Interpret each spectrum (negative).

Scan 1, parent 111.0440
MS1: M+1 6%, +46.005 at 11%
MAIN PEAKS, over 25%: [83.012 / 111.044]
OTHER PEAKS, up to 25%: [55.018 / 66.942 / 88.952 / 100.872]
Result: Precursor loses C2H4 to 83.012. Fragments with one fitting formula: 55.018 C3H3O-. RT = 1.5 min Energy setting: 30.

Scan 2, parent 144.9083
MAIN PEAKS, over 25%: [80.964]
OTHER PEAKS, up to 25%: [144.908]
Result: Likely inorganic or metal-containing ion. Estimated probability 0.65. RT = 6.0 min Energy setting: 30.

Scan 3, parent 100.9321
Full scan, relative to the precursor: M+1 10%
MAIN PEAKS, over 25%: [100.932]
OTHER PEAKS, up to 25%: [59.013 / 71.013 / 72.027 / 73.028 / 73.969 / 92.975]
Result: Not annotated. RT = 6.3 min Energy setting: 30.

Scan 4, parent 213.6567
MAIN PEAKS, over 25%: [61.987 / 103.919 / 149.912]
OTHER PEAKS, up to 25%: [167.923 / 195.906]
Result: Likely inorganic or metal-containing ion. Estimated probability 0.80. RT = 2.9 min Energy setting: 30.

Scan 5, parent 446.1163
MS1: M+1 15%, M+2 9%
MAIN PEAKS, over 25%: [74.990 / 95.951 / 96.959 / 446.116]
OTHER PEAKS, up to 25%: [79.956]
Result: Ranked ion formulas (unconfirmed): C15H28NO10S2-, score 0.29. RT = 6.2 min Energy setting: 30.

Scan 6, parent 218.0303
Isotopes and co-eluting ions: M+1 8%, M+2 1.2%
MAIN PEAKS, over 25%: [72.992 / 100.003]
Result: Ranked ion formulas (unconfirmed): C7H8NO7-, score 0.90. Top candidate: [M-H]- of C7H9NO7. Under C7H8NO7-: main product ions: 100.003 C3H2NO3-, 72.992 C2HO3-. RT = 6.7 min Energy setting: 30.

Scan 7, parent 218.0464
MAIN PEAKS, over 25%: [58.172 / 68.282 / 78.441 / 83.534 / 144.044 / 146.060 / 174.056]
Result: C11H8NO4-; most likely C11H9NO4 as [M-H]-. No structure assigned. Estimated probability 0.89. RT = 2.4 min Energy setting: 30.
Ranked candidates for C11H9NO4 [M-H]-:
  O=C(O)C(=O)Cc1cc2cccc(O)c2[nH]1 (in silico), p=0.06
  3-(5-hydroxy-1H-indol-3-yl)-2-oxopropanoic acid, O=C(O)C(=O)Cc1c[nH]c2ccc(O)cc12, p=0.05
  O=C(O)Cc1c(O)c2ccccc2[nH]c1=O, p=0.04
  something else, p=0.85
Peak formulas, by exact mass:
  m/z 144.044 C9H6NO- (loss of C2H2O3)
  m/z 146.060 C9H8NO- (loss of C2O3)
  m/z 174.056 C10H8NO2- (loss of CO2)

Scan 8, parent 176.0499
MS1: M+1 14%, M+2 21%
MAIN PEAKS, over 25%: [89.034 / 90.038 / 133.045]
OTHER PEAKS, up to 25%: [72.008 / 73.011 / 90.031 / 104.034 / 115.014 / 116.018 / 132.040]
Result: [M-H]- of C4H8N4O4, probably Allantoic acid, NC(=O)NC(NC(N)=O)C(=O)O. What was isolated is the M+1 isotope of that ion. Estimated probability 0.70. RT = 8.6 min Energy setting: 30.

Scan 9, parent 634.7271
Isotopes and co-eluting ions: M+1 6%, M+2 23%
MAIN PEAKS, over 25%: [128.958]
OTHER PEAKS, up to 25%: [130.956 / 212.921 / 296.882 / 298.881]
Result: Likely inorganic or metal-containing ion. Estimated probability 0.80. RT = 6.8 min Energy setting: 30.

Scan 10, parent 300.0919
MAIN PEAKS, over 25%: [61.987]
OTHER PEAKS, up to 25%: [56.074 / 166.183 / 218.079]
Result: Ranked ion formulas (unconfirmed): C13H18NO5S-, score 0.13; C9H18NO10-, score 0.09. RT = 6.3 min Energy setting: 30.

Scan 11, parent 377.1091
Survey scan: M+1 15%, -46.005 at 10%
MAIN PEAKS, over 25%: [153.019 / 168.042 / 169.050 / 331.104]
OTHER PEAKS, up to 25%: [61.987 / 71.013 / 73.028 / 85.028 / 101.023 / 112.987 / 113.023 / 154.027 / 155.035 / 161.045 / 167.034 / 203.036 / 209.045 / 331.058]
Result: Composition C15H21O11-; not identified further. Class: Organooxygen compounds. Estimated probability 1.00. RT = 3.9 min Energy setting: 30.
Peak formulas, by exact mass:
  m/z 113.023 C5H5O3-
  m/z 153.019 C7H5O4-
  m/z 161.045 C6H9O5-
  m/z 167.034 C8H7O4-
  m/z 169.050 C8H9O4-

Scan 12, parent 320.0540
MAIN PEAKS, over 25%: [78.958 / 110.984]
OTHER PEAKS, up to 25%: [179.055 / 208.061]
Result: No annotation. RT = 8.2 min Energy setting: 30.

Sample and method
Species: Arabidopsis thaliana
MS platform: Thermo Q Exactive HF hybrid Orbitrap
Method: HILIC amide, negative mode
Material: plant tissue
Dataset: Arabidopsis Nit1 knockout metabolomics
